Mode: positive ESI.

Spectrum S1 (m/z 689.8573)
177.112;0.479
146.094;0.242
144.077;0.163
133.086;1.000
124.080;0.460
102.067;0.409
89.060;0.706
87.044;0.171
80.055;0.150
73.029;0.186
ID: Small ions: 89.060 C4H9O2+, 87.044 C4H7O2+, 73.029 C3H5O2+. Commonly read as 89.060 (polyethylene glycol unit), though other structures fit. Eluted at 348 s.

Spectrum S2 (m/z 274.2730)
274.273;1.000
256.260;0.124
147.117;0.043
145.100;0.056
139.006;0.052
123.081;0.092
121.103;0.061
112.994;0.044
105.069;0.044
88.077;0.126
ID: Ion formula probably C16H36NO2+. Eluted at 348 s.

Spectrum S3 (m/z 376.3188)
359.293;0.818 C24H39O2+ (NH3 lost)
195.136;0.234 C12H19O2+
189.160;0.260
163.147;0.473 C12H19+
149.132;0.562 C11H17+
135.117;1.000 C10H15+
121.100;0.374 C9H13+
109.101;0.309 C8H13+
107.085;0.411 C8H11+
95.085;0.348 C7H11+
ID: C24H42NO2+; most likely C24H41NO2 as [M+H]+. No structure assigned. Class: Steroids and steroid derivatives. Eluted at 349 s.
Possible structures for C24H41NO2 [M+H]+ (probability): CC(CCC(=O)O)C1CCC2C3CCC4CC(N)CCC4(C)C3CCC12C (in silico): 0.11; CC(CCC(=O)O)C1C(N)CC2C3CCC4CCCCC4(C)C3CCC21C: 0.04; CC(C(N)CC(=O)O)C1CCC2C3CCC4CCCCC4(C)C3CCC12C: 0.03; CC(CCC(=O)ON)C1CCC2C3CCC4CCCCC4(C)C3CCC12C: 0.03; other: 0.79

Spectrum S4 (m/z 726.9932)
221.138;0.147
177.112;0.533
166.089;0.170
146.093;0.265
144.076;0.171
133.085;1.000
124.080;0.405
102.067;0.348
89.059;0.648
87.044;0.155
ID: Small ions: 89.059 C4H9O2+, 87.044 C4H7O2+. Commonly read as 89.059 (polyethylene glycol unit), though other structures fit. Eluted at 349 s.

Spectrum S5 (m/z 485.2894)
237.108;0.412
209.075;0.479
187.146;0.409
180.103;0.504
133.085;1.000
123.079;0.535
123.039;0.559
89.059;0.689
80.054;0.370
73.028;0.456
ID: Small ions: 89.059 C4H9O2+, 73.028 C3H5O2+. Commonly read as 89.059 (polyethylene glycol unit), though other structures fit. Eluted at 351 s.

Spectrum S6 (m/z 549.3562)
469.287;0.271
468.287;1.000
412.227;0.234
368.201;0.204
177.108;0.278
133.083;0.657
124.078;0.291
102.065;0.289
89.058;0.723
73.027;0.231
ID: Small ions: 124.078 C7H10NO+, 89.058 C4H9O2+, 73.027 C3H5O2+. Commonly read as 89.058 (polyethylene glycol unit), though other structures fit. Eluted at 362 s.

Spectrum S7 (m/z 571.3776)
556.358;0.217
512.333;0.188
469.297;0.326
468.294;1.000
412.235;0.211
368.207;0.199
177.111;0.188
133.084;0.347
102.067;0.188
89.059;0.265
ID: Small ions: 89.059 C4H9O2+. Commonly read as 89.059 (polyethylene glycol unit), though other structures fit. Eluted at 364 s.

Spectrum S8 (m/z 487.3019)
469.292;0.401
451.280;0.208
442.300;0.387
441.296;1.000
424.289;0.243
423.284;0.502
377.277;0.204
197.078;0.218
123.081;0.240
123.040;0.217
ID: Ranked ion formulas (unconfirmed): C24H43N2O8+ (96% of fragment height). Top candidate: [M+H]+ of C24H42N2O8. If C24H43N2O8+: peaks explained: 469.292 C24H41N2O7+, 451.280 C24H39N2O6+, 441.296 C23H41N2O6+, 423.284 C23H39N2O5+, 197.078 C5H13N2O6+, 123.081 C8H11O+, 123.040 C2H7N2O4+. Neutral losses: H2O to 469.292, 2 H2O to 451.280, CH2O2 to 441.296, CH2O2 + H2O to 423.284. Eluted at 378 s.

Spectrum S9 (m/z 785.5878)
373.273;0.081 C24H37O3+
359.285;0.074
358.281;0.259
357.277;1.000 C24H37O2+
355.263;0.104 C24H35O2+
339.268;0.114 C24H35O+
197.079;0.098 C10H13O4+
195.098;0.083
137.057;0.070
123.041;0.103
ID: Ion formula probably C48H81O8+. Eluted at 388 s.

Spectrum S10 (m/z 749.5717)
403.191;0.167 C26H27O4+
358.281;0.286
357.279;1.000 C24H37O2+
339.269;0.318 C24H35O+
237.111;0.199 C13H17O4+
209.080;0.224 C11H13O4+
197.077;0.246
195.100;0.177 C11H15O3+
133.088;0.167
123.042;0.323
ID: Ion formula probably C48H77O6+. Eluted at 450 s.

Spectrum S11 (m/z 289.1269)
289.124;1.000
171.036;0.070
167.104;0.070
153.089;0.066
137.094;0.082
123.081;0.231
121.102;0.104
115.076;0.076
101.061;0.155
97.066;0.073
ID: Small ions: 121.102 C9H13+. Eluted at 467 s.

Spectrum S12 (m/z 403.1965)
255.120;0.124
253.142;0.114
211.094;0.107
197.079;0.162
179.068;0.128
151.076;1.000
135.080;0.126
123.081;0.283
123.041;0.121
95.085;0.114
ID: Unknown. Eluted at 477 s.

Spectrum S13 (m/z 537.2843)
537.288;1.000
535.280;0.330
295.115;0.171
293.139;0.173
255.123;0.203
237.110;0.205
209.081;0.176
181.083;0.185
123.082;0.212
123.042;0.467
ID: Unassigned. Eluted at 533 s.

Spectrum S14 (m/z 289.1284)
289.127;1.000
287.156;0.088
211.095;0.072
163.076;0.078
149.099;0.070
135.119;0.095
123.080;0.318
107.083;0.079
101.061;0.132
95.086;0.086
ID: Small ions: 95.086 C7H11+. Eluted at 535 s.

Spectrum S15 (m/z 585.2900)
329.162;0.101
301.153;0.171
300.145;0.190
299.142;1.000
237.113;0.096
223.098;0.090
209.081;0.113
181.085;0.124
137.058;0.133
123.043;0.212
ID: Ranked ion formulas (unconfirmed): C29H45O12+ (100% of fragment height). Eluted at 556 s.

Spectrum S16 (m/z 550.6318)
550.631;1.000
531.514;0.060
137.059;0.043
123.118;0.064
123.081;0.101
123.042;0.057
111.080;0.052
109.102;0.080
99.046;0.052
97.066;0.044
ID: Small ions: 123.118 C9H15+, 99.046 C5H7O2+. Eluted at 657 s.

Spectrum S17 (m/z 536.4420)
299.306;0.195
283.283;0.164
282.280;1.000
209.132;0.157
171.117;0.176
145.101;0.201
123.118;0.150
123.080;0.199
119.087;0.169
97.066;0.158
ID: Small ions: 123.118 C9H15+. Eluted at 699 s.

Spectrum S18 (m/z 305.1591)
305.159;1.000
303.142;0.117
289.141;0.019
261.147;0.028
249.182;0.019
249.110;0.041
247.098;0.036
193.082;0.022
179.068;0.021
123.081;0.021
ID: Ranked ion formulas (unconfirmed): C15H21N4O3+ (81% of fragment height). Eluted at 751 s.

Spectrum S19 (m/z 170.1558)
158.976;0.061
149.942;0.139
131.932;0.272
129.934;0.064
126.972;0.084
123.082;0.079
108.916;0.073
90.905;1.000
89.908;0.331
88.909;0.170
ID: Reads as inorganic or metal-containing ion. Eluted at 793 s.

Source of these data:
Organism or sample type: Homo sapiens
Instrument: maXis
Extract: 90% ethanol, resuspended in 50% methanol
Material: feces (swab extract)
Method: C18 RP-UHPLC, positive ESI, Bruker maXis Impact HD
Project: feeding study
Tags: human, fecal, swab wash test
